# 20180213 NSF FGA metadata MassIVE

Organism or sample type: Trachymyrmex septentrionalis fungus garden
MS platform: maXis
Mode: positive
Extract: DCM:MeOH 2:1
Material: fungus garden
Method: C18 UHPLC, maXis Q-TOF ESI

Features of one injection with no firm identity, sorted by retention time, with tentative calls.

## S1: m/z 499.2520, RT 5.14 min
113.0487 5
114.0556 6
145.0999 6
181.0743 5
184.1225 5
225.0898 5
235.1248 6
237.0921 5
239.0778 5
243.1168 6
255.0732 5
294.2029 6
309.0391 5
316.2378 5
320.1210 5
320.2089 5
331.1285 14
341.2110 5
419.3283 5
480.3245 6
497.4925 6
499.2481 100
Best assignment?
Fragments with one fitting formula: 114.0556 C5H8NO2+.

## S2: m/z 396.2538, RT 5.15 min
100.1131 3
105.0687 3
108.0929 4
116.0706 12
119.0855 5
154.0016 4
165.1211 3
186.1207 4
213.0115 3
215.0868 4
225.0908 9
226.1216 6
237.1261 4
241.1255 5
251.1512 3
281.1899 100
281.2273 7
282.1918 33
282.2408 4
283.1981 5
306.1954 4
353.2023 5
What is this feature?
Best ion formula, uncertain: C25H34NO3+.
Peaks: 116.0706: C5H10NO2+ | 119.0855: C9H11+ | 215.0868: C17H11+ (loss of C8H23NO3) | 225.0908: C15H13O2+ (loss of C10H21NO) | 226.1216: C15H16NO+ (loss of C10H18O2) | 281.1899: C20H25O+ (loss of C5H9NO2) | 281.2273: C21H29+ (loss of C4H5NO3)

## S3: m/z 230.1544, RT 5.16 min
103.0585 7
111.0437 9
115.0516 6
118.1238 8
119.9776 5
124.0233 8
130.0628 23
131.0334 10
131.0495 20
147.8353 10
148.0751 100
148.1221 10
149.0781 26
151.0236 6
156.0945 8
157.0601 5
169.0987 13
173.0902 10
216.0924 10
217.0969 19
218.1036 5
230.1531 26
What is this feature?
Best ion formula, uncertain: C15H20NO+.
Peaks: 131.0495: C9H7O+ (loss of C6H13N) | 148.0751: C9H10NO+ (loss of C6H10) | 230.1531: C15H20NO+ precursor

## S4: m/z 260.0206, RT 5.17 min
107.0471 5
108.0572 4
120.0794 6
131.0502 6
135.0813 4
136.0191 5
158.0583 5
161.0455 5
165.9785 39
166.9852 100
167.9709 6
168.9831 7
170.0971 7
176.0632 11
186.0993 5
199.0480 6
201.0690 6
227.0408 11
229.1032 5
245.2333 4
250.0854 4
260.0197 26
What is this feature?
Candidate ion formulas, none certain: C13H10NOS2+, score 0.18.

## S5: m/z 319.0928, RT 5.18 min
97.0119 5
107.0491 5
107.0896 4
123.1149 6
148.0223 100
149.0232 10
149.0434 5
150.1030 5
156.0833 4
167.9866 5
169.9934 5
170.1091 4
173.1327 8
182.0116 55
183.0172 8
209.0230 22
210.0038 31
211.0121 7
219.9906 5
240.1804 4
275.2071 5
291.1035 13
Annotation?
Best ion formula, uncertain: C18H16NaO4+. Another ion of the same compound would help confirm this. Some main peaks are unassigned, so the spectrum may be mixed.

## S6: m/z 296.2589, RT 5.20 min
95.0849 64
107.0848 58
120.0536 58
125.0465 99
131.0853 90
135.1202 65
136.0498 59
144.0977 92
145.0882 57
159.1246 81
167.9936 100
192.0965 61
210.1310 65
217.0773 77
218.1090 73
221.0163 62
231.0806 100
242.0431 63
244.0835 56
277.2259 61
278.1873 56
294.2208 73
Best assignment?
Best ion formula, uncertain: C18H34NO2+. Some main peaks are unassigned, so the spectrum may be mixed.

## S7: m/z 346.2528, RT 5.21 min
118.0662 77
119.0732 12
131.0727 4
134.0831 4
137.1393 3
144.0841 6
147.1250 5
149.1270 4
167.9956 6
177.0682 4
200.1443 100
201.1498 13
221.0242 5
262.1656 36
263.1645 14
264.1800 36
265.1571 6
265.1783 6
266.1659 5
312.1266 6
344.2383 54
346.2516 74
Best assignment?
Best ion formula, uncertain: C25H32N+.
Peaks: 118.0662: C8H8N+ | 200.1443: C14H18N+ (loss of C11H14) | 346.2516: C25H32N+ precursor

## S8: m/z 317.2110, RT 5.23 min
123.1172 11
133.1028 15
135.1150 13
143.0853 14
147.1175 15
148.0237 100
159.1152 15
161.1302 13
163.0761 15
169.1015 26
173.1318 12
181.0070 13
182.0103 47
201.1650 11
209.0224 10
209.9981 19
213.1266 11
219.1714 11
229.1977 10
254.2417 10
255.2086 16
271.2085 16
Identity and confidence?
Best ion formula, uncertain: C20H29O3+. Some main peaks are unassigned, so the spectrum may be mixed.

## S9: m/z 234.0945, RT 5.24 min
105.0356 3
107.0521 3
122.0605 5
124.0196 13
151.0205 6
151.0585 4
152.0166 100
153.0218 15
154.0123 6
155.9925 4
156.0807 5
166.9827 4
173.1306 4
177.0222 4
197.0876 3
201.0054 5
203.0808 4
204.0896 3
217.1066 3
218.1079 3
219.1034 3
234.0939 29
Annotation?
Best ion formula, uncertain: C13H16NOS+.
Peaks: 122.0605: C7H8NO+ (loss of C6H8S) | 151.0205: C8H7OS+ (loss of C5H9N) | 152.0166: C7H6NOS+ (loss of C6H10) | 156.0807: C11H10N+ (loss of C2H6OS) | 234.0939: C13H16NOS+ precursor

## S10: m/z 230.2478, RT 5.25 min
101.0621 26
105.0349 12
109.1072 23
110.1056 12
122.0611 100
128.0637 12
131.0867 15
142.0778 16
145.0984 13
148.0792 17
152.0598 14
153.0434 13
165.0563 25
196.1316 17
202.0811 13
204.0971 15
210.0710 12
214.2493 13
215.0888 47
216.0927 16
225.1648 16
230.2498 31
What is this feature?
Best ion formula, uncertain: C14H32NO+. Some main peaks are unassigned, so the spectrum may be mixed.

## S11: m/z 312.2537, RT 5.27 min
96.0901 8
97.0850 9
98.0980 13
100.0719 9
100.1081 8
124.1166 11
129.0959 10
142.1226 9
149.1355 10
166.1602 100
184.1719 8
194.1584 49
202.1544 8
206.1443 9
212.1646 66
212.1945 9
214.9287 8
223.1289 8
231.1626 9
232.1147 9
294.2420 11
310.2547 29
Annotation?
Likely formula C18H33NO3 ([M+H]+, ion C18H34NO3+).

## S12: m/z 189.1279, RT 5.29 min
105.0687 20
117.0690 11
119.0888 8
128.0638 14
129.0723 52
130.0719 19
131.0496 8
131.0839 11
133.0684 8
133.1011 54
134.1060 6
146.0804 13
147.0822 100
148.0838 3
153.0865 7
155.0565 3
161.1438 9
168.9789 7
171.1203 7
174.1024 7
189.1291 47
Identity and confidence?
Fragments with one fitting formula: 133.1011 C10H13+.

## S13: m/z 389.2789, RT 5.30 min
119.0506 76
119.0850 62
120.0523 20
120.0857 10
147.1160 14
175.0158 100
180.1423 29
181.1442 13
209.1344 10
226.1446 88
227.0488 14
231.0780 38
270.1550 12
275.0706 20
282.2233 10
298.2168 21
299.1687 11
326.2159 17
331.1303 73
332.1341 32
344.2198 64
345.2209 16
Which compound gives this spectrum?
Losses from the precursor: C2H7N to 344.2198, C3H9NO2 to 298.2168. Fragments with one fitting formula: 119.0850 C9H11+.

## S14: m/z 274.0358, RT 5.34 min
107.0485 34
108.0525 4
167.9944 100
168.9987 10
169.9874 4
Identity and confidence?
Candidate ion formulas, none certain: C10H12NO6S+, score 0.13.

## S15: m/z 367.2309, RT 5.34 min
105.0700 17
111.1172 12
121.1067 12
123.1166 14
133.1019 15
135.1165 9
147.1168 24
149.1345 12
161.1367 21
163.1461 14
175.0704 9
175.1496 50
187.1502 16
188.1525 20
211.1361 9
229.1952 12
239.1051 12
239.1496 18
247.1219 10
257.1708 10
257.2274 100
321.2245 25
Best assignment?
Losses from the precursor: CH2O2 to 321.2245. Fragments with one fitting formula: 147.1168 C11H15+, 135.1165 C10H15+, 133.1019 C10H13+, 123.1166 C9H15+, 111.1172 C8H15+, 105.0700 C8H9+.

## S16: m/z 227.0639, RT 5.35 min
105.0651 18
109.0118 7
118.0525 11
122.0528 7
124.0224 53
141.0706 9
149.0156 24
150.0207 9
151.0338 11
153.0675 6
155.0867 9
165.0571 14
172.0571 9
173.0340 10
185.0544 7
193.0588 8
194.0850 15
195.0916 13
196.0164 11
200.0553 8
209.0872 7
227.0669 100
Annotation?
Losses from the precursor: C2H2O to 185.0544. Fragments with one fitting formula: 141.0706 C11H9+, 105.0651 C3H9N2O2+.

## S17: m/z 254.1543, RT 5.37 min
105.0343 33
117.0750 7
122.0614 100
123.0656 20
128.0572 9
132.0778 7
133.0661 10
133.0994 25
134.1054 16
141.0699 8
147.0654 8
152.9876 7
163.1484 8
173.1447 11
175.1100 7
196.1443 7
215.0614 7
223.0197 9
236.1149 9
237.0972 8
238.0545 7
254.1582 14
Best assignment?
Fragments with one fitting formula: 141.0699 C11H9+.

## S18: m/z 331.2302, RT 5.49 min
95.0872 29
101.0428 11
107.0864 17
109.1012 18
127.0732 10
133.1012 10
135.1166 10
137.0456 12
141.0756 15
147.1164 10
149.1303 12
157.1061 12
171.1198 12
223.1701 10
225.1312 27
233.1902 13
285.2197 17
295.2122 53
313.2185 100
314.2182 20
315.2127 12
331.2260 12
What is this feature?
Losses from the precursor: H2O to 313.2185. Fragments with one fitting formula: 141.0756 C5H9N4O+, 109.1012 C8H13+, 107.0864 C8H11+.

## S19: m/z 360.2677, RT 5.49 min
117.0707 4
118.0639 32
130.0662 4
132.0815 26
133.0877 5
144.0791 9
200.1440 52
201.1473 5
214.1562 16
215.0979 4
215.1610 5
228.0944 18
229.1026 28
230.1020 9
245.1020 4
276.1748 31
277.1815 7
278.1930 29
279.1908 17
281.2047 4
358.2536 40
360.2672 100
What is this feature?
Likely formula C26H33N ([M+H]+, ion C26H34N+).

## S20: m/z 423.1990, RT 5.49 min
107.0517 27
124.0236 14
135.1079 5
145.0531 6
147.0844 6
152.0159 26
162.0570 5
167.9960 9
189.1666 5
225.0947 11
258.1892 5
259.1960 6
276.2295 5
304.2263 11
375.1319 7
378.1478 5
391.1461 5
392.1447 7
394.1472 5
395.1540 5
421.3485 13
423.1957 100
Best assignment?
No confident match or formula.

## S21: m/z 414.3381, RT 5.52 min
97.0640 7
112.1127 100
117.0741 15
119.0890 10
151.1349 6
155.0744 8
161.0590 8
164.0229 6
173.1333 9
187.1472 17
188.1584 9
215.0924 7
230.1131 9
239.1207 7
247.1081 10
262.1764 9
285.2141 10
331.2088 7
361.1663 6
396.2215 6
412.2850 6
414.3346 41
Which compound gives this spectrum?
Candidate ion formulas, none certain: C27H44NO2+, score 0.27. Fragments with one fitting formula: 112.1127 C7H14N+.

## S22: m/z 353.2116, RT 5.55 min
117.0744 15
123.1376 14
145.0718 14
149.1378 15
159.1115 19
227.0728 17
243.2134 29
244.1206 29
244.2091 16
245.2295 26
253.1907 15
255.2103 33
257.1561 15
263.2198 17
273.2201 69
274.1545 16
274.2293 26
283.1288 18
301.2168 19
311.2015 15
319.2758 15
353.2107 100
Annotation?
Losses from the precursor: C2H2O to 311.2015.
